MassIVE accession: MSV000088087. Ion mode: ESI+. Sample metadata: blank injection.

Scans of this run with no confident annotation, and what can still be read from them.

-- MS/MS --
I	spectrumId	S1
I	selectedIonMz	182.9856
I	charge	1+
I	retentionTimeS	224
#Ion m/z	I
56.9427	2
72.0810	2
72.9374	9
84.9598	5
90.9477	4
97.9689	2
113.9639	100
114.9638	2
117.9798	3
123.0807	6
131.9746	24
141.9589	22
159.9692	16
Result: Likely inorganic or metal-containing ion.

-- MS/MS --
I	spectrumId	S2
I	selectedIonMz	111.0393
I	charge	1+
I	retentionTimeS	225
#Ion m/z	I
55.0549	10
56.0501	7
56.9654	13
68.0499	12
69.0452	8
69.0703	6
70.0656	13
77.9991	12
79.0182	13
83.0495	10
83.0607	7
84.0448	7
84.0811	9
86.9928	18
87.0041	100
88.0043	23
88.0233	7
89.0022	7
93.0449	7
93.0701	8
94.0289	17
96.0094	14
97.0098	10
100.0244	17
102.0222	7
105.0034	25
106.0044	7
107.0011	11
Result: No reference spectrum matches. No formula scored well.

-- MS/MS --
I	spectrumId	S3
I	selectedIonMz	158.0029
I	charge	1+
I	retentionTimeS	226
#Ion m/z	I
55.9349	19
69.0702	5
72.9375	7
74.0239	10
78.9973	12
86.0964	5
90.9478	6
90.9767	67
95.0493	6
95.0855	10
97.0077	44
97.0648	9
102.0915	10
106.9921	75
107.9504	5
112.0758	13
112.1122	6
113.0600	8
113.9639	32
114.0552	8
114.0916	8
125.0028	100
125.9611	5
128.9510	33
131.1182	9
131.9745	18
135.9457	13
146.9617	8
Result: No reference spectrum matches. No formula scored well.

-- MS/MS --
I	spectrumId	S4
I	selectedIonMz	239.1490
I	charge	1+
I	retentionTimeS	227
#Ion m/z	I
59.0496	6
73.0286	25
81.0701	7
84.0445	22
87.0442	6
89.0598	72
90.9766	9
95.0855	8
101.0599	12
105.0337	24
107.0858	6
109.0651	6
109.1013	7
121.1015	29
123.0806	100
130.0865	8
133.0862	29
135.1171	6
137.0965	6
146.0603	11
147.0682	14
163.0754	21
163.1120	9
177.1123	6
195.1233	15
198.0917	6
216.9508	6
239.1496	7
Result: Likely formula C10H22O6 ([M+H]+, ion C10H23O6+).
Possible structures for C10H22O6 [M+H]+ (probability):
- pentaethylene glycol, OCCOCCOCCOCCOCCO: 0.41
- 4-[2-[2-(2-hydroxyethoxy)ethoxy]ethoxy]butane-1,3-diol, OCCOCCOCCOCC(O)CCO: 0.03
- something else: 0.56
Peak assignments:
- 239.1496 C10H23O6+ precursor
- 195.1233 C8H19O5+ (loss of C2H4O)
- 177.1123 C8H17O4+ (loss of C2H6O2)
- 137.0965 C9H13O+ (loss of CH10O5)
- 133.0862 C6H13O3+ (loss of C4H10O3)
- 123.0806 C8H11O+ (loss of C2H12O5)
- 121.1015 C9H13+ (loss of CH10O6)
- 109.1013 C8H13+ (loss of C2H10O6)
- 109.0651 C7H9O+ (loss of C3H14O5)
- 107.0858 C8H11+ (loss of C2H12O6)
- 105.0337 C7H5O+ (loss of C3H18O5)
- 101.0599 C5H9O2+ (loss of C5H14O4)
- 95.0855 C7H11+ (loss of C3H12O6)
- 89.0598 C4H9O2+ (loss of C6H14O4)
- 87.0442 C4H7O2+ (loss of C6H16O4)
- 81.0701 C6H9+ (loss of C4H14O6)
- 73.0286 C3H5O2+ (loss of C7H18O4)
- 59.0496 C3H7O+ (loss of C7H16O5)

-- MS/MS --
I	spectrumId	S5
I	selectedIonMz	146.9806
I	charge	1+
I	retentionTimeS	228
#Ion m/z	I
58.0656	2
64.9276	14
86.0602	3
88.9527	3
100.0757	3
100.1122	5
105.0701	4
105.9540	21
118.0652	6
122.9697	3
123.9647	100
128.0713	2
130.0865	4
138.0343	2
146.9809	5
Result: Likely inorganic or metal-containing ion.

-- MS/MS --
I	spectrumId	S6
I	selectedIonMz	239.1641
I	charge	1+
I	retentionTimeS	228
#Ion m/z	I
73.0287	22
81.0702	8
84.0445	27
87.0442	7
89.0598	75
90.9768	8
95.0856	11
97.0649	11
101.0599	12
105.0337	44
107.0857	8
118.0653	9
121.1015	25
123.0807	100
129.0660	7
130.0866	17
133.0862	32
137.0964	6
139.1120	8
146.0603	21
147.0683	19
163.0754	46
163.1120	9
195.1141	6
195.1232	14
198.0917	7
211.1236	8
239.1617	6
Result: Likely formula C14H22O3 ([M+H]+, ion C14H23O3+).
Peak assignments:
- 239.1617 C14H23O3+ precursor
- 163.1120 C11H15O+ (loss of C3H8O2)
- 139.1120 C9H15O+ (loss of C5H8O2)
- 137.0964 C9H13O+ (loss of C5H10O2)
- 123.0807 C8H11O+ (loss of C6H12O2)
- 121.1015 C9H13+ (loss of C5H10O3)
- 107.0857 C8H11+ (loss of C6H12O3)
- 105.0337 C7H5O+ (loss of C7H18O2)
- 101.0599 C5H9O2+ (loss of C9H14O)
- 97.0649 C6H9O+ (loss of C8H14O2)
- 95.0856 C7H11+ (loss of C7H12O3)
- 87.0442 C4H7O2+ (loss of C10H16O)
- 81.0702 C6H9+ (loss of C8H14O3)
- 73.0287 C3H5O2+ (loss of C11H18O)

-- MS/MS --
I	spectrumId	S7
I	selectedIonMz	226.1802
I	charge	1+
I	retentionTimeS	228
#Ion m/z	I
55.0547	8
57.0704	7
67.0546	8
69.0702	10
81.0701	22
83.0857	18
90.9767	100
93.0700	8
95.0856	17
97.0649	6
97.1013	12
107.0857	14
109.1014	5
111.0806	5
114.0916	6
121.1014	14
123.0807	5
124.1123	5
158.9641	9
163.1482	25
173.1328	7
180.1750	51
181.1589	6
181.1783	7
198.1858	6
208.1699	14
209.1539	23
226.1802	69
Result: Best ion formula, uncertain: C13H24NO2+.
Peak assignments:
- 226.1802 C13H24NO2+ precursor
- 209.1539 C13H21O2+ (loss of NH3)
- 208.1699 C13H22NO+ (loss of H2O)
- 198.1858 C12H24NO+ (loss of CO)
- 181.1589 C12H21O+ (loss of CH3NO)
- 180.1750 C12H22N+ (loss of CH2O2)
- 173.1328 C13H17+ (loss of 2 H2O + NH3)
- 163.1482 C12H19+ (loss of CH5NO2)
- 124.1123 C8H14N+ (loss of C5H10O2)
- 123.0807 C8H11O+ (loss of C5H13NO)
- 121.1014 C9H13+ (loss of C4H11NO2)
- 114.0916 C6H12NO+ (loss of C7H12O)
- 111.0806 C7H11O+ (loss of C6H13NO)
- 109.1014 C8H13+ (loss of C5H11NO2)
- 107.0857 C8H11+ (loss of C5H13NO2)
- 97.1013 C7H13+ (loss of C6H11NO2)
- 97.0649 C6H9O+ (loss of C7H15NO)
- 95.0856 C7H11+ (loss of C6H13NO2)
- 93.0700 C7H9+ (loss of C6H15NO2)
- 83.0857 C6H11+ (loss of C7H13NO2)
- 81.0701 C6H9+ (loss of C7H15NO2)
- 69.0702 C5H9+ (loss of C8H15NO2)
- 67.0546 C5H7+ (loss of C8H17NO2)
- 57.0704 C4H9+ (loss of C9H15NO2)
- 55.0547 C4H7+ (loss of C9H17NO2)

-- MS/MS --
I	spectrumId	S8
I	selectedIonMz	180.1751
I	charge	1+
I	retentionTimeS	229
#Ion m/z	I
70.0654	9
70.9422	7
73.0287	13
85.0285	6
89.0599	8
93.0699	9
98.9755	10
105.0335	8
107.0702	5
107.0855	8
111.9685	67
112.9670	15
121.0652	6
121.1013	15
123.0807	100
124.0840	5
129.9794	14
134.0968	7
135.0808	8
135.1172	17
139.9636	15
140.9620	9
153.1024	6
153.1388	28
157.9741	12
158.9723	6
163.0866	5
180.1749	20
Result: Best ion formula, uncertain: C12H22N+. Possibly formed in the source. Much of the strong signal is not assigned to this ion.

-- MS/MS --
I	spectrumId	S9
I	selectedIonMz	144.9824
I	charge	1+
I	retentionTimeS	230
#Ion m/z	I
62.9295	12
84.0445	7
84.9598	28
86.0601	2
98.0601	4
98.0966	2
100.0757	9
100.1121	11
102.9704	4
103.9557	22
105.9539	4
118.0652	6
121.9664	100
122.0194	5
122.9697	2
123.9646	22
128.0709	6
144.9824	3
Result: Likely inorganic or metal-containing ion.

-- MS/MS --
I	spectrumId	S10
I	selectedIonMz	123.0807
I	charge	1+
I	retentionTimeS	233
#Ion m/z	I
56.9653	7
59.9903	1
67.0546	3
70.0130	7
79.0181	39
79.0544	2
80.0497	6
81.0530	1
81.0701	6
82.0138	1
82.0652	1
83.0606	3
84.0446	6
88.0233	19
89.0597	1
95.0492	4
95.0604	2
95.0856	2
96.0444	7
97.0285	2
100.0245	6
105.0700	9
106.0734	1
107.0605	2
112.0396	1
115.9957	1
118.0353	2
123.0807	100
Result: Likely formula C8H10O ([M+H]+, ion C8H11O+).

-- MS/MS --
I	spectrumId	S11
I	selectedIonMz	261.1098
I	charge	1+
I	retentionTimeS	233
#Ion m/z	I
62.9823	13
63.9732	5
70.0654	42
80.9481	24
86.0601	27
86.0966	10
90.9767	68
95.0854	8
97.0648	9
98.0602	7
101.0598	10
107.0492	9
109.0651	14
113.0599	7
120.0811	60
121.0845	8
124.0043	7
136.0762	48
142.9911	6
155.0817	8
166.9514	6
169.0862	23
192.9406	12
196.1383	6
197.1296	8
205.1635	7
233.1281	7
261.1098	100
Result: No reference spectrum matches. No formula scored well. Fragments with one fitting formula: 155.0817 C7H11N2O2+, 136.0762 C8H10NO+, 120.0811 C8H10N+, 113.0599 C6H9O2+, 109.0651 C7H9O+, 107.0492 C7H7O+, 101.0598 C5H9O2+, 98.0602 C5H8NO+, 97.0648 C6H9O+, 95.0854 C7H11+, 86.0966 C5H12N+, 86.0601 C4H8NO+, 70.0654 C4H8N+.

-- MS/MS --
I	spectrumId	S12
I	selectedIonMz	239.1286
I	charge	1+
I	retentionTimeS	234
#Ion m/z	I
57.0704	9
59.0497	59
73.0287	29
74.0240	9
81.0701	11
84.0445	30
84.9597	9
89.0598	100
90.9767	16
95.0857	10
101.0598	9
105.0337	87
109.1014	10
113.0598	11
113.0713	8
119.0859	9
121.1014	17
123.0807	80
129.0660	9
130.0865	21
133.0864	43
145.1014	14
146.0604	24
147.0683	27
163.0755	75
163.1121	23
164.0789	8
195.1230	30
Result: Likely formula C13H18O4 ([M+H]+, ion C13H19O4+).
Peak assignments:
- 163.1121 C11H15O+ (loss of C2H4O3)
- 163.0755 C10H11O2+ (loss of C3H8O2)
- 145.1014 C11H13+ (loss of C2H6O4)
- 133.0864 C6H13O3+ (loss of C7H6O)
- 123.0807 C8H11O+ (loss of C5H8O3)
- 121.1014 C9H13+ (loss of C4H6O4)
- 119.0859 C9H11+ (loss of C4H8O4)
- 113.0598 C6H9O2+ (loss of C7H10O2)
- 109.1014 C8H13+ (loss of C5H6O4)
- 105.0337 C7H5O+ (loss of C6H14O3)
- 101.0598 C5H9O2+ (loss of C8H10O2)
- 95.0857 C7H11+ (loss of C6H8O4)
- 89.0598 C4H9O2+ (loss of C9H10O2)
- 81.0701 C6H9+ (loss of C7H10O4)
- 73.0287 C3H5O2+ (loss of C10H14O2)
- 59.0497 C3H7O+ (loss of C10H12O3)
- 57.0704 C4H9+ (loss of C9H10O4)

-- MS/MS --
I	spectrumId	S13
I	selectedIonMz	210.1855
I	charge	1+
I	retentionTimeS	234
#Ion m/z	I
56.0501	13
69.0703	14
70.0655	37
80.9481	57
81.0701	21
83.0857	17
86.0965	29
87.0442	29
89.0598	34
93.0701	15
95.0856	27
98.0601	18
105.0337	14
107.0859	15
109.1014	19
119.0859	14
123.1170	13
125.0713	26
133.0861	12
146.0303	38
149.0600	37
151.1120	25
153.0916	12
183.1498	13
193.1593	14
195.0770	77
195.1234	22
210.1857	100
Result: Ion formula C13H24NO+; adduct and structure open. This scan alone may not settle the call.

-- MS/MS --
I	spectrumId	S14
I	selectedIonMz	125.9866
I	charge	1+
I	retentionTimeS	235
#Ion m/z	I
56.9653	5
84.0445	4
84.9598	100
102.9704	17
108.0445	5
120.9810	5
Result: Probably not a sample metabolite as such: calcium adduct ion, CaC3H4NO2+.

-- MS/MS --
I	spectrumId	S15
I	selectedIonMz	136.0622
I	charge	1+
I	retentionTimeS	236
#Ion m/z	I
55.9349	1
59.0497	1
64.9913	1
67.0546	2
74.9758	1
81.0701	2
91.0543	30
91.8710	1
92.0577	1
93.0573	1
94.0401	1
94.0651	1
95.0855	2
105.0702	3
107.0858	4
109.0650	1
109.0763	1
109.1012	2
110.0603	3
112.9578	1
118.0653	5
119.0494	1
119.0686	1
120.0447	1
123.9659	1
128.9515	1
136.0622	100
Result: Best ion formula, uncertain: C5H6N5+.

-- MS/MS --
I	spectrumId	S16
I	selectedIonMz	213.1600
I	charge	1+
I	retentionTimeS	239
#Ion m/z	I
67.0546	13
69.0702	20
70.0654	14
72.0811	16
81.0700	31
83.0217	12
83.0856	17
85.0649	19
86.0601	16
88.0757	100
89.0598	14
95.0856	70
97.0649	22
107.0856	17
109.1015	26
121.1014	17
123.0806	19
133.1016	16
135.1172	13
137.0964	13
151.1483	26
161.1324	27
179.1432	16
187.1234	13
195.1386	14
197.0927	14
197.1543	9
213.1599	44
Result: Best ion formula, uncertain: C11H21N2O2+. This spectrum alone may not be enough to confirm it.
Possible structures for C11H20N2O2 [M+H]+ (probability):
- N-cyclohexylmorpholine-4-carboxamide, O=C(NC1CCCCC1)N1CCOCC1: 0.37
- something else: 0.63
Peak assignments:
- 213.1599 C11H21N2O2+ precursor
- 137.0964 C9H13O+ (loss of C2H8N2O)
- 135.1172 C10H15+ (loss of CH6N2O2)
- 133.1016 C10H13+ (loss of CH8N2O2)
- 123.0806 C8H11O+ (loss of C3H10N2O)
- 121.1014 C9H13+ (loss of C2H8N2O2)
- 109.1015 C8H13+ (loss of C3H8N2O2)
- 107.0856 C8H11+ (loss of C3H10N2O2)
- 97.0649 C6H9O+ (loss of C5H12N2O)
- 95.0856 C7H11+ (loss of C4H10N2O2)
- 88.0757 C4H10NO+ (loss of C7H11NO)
- 86.0601 C4H8NO+ (loss of C7H13NO)
- 85.0649 C5H9O+ (loss of C6H12N2O)
- 83.0856 C6H11+ (loss of C5H10N2O2)
- 81.0700 C6H9+ (loss of C5H12N2O2)
- 72.0811 C4H10N+ (loss of C7H11NO2)
- 70.0654 C4H8N+ (loss of C7H13NO2)
- 69.0702 C5H9+ (loss of C6H12N2O2)
- 67.0546 C5H7+ (loss of C6H14N2O2)

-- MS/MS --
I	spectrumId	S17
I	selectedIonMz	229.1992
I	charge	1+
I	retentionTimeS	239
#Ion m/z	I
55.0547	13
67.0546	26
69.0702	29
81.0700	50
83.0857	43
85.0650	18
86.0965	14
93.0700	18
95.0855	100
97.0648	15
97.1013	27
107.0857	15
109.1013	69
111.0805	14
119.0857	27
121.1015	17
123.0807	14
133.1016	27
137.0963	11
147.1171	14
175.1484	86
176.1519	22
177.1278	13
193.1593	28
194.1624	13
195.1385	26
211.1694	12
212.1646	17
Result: [M+H]+ of C13H25NO2; a weak lead is 13-aminotridec-8-enoic acid, NCCCCC=CCCCCCCC(=O)O or something close to it. Likely class: Fatty Acyls. The selected precursor is its M+1 isotope peak.

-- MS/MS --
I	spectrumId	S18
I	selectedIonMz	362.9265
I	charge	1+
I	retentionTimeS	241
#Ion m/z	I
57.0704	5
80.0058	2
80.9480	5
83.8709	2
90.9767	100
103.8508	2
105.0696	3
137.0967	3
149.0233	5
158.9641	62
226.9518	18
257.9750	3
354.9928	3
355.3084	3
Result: Probably not a sample metabolite as such: salt cluster ion, C5H5O10Na6+.

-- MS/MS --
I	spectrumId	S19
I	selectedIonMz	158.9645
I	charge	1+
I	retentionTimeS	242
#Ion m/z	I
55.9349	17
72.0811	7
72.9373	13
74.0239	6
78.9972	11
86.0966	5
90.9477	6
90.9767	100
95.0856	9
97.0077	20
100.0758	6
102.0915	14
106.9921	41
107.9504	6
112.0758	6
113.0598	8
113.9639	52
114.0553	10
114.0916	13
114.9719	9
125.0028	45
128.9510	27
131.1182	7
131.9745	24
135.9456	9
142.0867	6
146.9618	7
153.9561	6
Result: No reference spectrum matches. No formula scored well. Mass differences fit HPO3 to 78.9972.
